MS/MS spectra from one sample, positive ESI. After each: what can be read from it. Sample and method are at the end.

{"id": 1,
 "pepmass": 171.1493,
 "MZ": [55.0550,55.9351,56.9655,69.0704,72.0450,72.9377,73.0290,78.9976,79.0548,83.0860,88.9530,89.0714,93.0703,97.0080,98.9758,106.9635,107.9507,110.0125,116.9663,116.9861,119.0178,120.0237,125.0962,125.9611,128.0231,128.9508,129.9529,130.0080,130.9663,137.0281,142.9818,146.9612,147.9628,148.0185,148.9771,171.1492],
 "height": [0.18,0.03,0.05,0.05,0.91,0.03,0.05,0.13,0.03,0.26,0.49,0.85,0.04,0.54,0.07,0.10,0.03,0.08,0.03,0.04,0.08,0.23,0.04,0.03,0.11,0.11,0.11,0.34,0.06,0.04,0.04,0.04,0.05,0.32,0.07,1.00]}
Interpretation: Tentatively 3-Cyclohexyl-1,1-dimethylurea, CN(C)C(=O)NC1CCCCC1 (C9H18N2O, [M+H]+). It comes off at 2.7 min.

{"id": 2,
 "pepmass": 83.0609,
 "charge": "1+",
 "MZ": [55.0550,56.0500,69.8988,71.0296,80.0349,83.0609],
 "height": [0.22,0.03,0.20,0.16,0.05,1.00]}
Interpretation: Neutral losses: HCN to 56.0500. By mass alone: 56.0500 C3H6N+, 55.0550 C4H7+. It comes off at 2.7 min.

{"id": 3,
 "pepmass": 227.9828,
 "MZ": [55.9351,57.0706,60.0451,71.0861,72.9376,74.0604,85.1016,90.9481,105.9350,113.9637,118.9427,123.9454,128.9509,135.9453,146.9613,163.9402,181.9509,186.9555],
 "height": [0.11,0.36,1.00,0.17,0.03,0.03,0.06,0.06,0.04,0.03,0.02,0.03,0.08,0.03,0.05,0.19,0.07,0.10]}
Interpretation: By mass alone: 60.0451 C2H6NO+. It comes off at 2.7 min.

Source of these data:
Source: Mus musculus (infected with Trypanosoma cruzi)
Acquired on: Q Exactive
Study design: Blood plasma from mice infected with Trypanosoma cruzi (Chagas disease) was profiled by untargeted LC-MS in positive mode, with acute and chronic stage animals. Animals were untreated or given vehicle, benznidazole or carnitine, to see treatment effects on plasma metabolites.
Extract: methanol (100%)
Health: acute Chagas disease
Method: polar C18, positive mode, Q Exactive
Treatment: vehicle
Latitude and longitude as deposited: 35.19 N, 97.44 W
Material: blood plasma
Dataset: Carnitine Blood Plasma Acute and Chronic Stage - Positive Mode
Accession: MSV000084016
